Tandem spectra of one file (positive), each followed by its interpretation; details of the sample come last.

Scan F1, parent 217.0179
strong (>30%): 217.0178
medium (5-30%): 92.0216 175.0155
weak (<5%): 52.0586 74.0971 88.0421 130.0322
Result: Reads as inorganic or metal-containing ion. This scan alone may not settle the call. Elutes at 7.0 min.

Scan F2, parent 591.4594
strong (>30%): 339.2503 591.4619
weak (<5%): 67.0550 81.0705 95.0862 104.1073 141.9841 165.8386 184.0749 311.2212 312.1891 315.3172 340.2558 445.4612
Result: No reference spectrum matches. No confident formula. Small ions: 104.1073 C5H14NO+, 95.0862 C7H11+, 81.0705 C6H9+. Elutes at 7.0 min.

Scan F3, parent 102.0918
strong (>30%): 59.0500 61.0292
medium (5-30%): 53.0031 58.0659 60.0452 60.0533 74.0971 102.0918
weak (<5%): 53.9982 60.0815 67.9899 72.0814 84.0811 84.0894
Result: Fragment formulas: 74.0971 C4H12N+, 60.0452 C2H6NO+, 59.0500 C3H7O+. Tentative composition C5H12NO+. Elutes at 7.0 min.

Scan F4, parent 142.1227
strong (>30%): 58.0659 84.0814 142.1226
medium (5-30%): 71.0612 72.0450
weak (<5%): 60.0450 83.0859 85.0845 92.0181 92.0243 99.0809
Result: Main product ions: 84.0814 C5H10N+, 72.0450 C3H6NO+, 58.0659 C3H8N+. C8H16NO+; most likely C8H15NO as [M+H]+. No structure assigned. Elutes at 7.0 min.

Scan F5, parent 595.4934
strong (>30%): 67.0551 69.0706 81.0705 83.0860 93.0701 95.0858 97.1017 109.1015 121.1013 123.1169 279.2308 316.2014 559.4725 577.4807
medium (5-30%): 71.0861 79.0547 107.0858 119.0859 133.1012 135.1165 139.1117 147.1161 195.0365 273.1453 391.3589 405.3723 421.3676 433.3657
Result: Main product ions: 559.4725 C36H63O4+, 97.1017 C7H13+, 95.0858 C7H11+, 81.0705 C6H9+, 69.0706 C5H9+, 67.0551 C5H7+. C36H67O6+; most likely C36H66O6 as [M+H]+. No structure assigned. Elutes at 7.0 min.

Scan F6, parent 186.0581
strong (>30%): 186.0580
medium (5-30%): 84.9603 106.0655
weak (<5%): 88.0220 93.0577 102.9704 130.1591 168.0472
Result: Tentative composition C8H12NO2S+. Elutes at 7.0 min.

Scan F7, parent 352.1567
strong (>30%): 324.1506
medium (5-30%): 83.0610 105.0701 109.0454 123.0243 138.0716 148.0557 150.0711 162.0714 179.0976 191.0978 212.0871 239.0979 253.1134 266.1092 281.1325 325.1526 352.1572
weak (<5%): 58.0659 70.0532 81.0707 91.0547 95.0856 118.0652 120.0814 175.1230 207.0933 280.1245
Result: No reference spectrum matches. No confident formula. Small ions: 105.0701 C8H9+, 83.0610 C4H7N2+. Elutes at 7.1 min.

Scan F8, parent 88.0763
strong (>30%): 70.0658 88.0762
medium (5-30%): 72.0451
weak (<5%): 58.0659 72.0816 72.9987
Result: C4H10NO+; most likely C4H9NO as [M+H]+. No structure assigned. Elutes at 7.1 min.

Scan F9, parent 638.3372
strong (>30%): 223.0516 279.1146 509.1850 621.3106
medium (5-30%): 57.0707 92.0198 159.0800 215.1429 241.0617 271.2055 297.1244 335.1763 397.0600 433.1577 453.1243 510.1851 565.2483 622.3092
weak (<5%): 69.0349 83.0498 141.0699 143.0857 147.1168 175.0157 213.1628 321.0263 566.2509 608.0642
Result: Fragments: 622.3092 C32H50NO7P2+, 621.3106 C33H51O7P2+, 565.2483 C29H43O7P2+, 453.1243 C21H27O7P2+, 279.1146 C15H20O3P+, 57.0707 C4H9+. Tentatively CC(C)(C)c1ccc(OP2OCC3(CO2)COP(=O)(Oc2ccc(C(C)(C)C)cc2C(C)(C)C)OC3)c(C(C)(C)C)c1 (C33H50O7P2, [M+NH4]+). Elutes at 7.1 min.
Ranked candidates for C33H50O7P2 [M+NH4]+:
  0.55 CC(C)(C)c1ccc(OP2OCC3(CO2)COP(=O)(Oc2ccc(C(C)(C)C)cc2C(C)(C)C)OC3)c(C(C)(C)C)c1
  0.45 other

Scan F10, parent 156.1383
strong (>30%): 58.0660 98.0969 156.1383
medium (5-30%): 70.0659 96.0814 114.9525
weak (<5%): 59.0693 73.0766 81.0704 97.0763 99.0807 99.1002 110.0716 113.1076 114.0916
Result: Tentatively Triacetonamine, CC1(C)CC(=O)CC(C)(C)N1 (C9H17NO, [M+H]+). Elutes at 7.1 min.
Ranked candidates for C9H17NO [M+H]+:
  0.66 Triacetonamine, CC1(C)CC(=O)CC(C)(C)N1
  0.34 other

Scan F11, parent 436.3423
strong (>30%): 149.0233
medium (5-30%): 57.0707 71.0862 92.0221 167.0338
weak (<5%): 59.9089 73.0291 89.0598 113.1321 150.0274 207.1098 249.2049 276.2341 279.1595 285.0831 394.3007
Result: C26H46NO4+; most likely C26H42O4 as [M+NH4]+. No structure assigned. Class: Benzene and substituted derivatives. Elutes at 7.1 min.
Ranked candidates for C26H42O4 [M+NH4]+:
  0.11 Dinonyl phthalate, CCCCCCCCCOC(=O)c1ccccc1C(=O)OCCCCCCCCC
  0.05 Octyl decyl phthalate, CCCCCCCCCCOC(=O)c1ccccc1C(=O)OCCCCCCCC
  0.04 1-O-heptyl 2-O-undecyl benzene-1,2-dicarboxylate, CCCCCCCCCCCOC(=O)c1ccccc1C(=O)OCCCCCCC
  0.03 bis(2-ethylheptyl) benzene-1,2-dicarboxylate, CCCCCC(CC)COC(=O)c1ccccc1C(=O)OCC(CC)CCCCC
  0.77 other

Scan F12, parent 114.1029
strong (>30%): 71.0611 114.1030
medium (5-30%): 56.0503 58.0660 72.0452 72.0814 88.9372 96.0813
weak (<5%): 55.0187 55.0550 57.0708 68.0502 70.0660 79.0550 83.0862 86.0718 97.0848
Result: C5H12N3+; most likely C5H11N3 as [M+H]+. No structure assigned. Elutes at 7.1 min.

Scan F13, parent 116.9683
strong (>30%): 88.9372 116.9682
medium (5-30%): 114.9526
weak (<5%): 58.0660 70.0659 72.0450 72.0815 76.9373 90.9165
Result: Reads as inorganic or metal-containing ion. Elutes at 7.1 min.

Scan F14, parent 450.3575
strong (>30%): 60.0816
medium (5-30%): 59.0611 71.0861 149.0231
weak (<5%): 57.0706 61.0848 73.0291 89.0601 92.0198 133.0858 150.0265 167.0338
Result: Tentative composition C27H48NO4+. This ion alone may not settle the call. Elutes at 7.1 min.

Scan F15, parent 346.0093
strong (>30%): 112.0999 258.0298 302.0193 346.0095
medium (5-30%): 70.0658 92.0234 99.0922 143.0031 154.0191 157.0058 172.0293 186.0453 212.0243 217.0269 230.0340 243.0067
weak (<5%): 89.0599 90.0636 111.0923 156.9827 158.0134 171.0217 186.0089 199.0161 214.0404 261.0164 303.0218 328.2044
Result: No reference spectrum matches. No confident formula. Small ions: 99.0922 C5H11N2+, 70.0658 C4H8N+. Possible markers: 70.0658 (proline immonium). Elutes at 7.1 min.

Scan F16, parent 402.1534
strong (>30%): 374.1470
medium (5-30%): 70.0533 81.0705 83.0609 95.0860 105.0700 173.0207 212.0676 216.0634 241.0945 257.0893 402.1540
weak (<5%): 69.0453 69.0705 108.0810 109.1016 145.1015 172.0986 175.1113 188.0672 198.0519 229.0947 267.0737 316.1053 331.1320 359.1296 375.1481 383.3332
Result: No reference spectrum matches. No confident formula. Small ions: 105.0700 C8H9+, 95.0860 C7H11+, 83.0609 C4H7N2+, 81.0705 C6H9+. Elutes at 7.1 min.

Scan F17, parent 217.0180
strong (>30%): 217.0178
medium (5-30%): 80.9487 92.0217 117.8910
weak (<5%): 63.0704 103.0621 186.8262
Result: Reads as inorganic or metal-containing ion. This scan alone may not settle the call. Elutes at 7.1 min.

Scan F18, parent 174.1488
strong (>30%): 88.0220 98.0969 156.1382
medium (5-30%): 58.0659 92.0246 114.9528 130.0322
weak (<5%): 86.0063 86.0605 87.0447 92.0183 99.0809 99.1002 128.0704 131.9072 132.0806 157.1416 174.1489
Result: Ion formula C9H20NO2+; adduct and structure open. Elutes at 7.1 min.
Ranked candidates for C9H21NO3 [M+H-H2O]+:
  0.30 Triisopropanolamine, CC(O)CN(CC(C)O)CC(C)O
  0.70 other

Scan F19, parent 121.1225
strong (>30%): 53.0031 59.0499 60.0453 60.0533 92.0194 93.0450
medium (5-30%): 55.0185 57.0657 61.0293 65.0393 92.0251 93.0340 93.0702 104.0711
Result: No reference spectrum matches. No confident formula. Elutes at 7.1 min.

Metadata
MS platform: Q-Exactive MS
Study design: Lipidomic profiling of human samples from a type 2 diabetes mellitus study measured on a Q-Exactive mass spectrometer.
Run type: pooled QC
Study: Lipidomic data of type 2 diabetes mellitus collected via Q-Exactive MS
